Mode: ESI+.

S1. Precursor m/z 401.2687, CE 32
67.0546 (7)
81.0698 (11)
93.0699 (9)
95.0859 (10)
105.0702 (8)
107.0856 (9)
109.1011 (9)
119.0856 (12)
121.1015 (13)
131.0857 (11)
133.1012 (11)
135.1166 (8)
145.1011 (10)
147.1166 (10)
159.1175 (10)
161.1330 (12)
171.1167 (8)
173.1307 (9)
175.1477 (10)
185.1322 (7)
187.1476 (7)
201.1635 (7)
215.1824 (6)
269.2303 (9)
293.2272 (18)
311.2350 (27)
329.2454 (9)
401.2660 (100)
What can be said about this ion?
Fragments with one fitting formula: 171.1167 C13H15+, 161.1330 C12H17+, 159.1175 C12H15+, 147.1166 C11H15+, 145.1011 C11H13+, 135.1166 C10H15+, 133.1012 C10H13+, 131.0857 C10H11+, 121.1015 C9H13+, 119.0856 C9H11+, 109.1011 C8H13+, 107.0856 C8H11+, 105.0702 C8H9+, 95.0859 C7H11+, 93.0699 C7H9+, 81.0698 C6H9+, 67.0546 C5H7+. No confident formula. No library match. Elutes at 16.4 min.

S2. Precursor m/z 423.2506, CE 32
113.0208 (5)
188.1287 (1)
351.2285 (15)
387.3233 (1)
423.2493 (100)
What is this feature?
Ion formula C25H36NaO4+; adduct and structure open. Another ion of the same compound would help confirm this. Elutes at 16.4 min.

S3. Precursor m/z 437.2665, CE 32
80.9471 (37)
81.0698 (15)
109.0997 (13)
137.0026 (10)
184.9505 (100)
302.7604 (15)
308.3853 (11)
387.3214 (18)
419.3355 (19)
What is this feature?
Tentative composition C21H42O7P+. Elutes at 16.4 min.

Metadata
Sample origin: Homo sapiens
MS platform: Thermo Q Exactive HF-X Orbitrap
Study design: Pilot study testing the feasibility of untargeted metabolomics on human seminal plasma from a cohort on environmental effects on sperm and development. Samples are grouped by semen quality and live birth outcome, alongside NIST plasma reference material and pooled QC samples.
Run type: standard
Material: NIST SRM 1950 blood plasma
Run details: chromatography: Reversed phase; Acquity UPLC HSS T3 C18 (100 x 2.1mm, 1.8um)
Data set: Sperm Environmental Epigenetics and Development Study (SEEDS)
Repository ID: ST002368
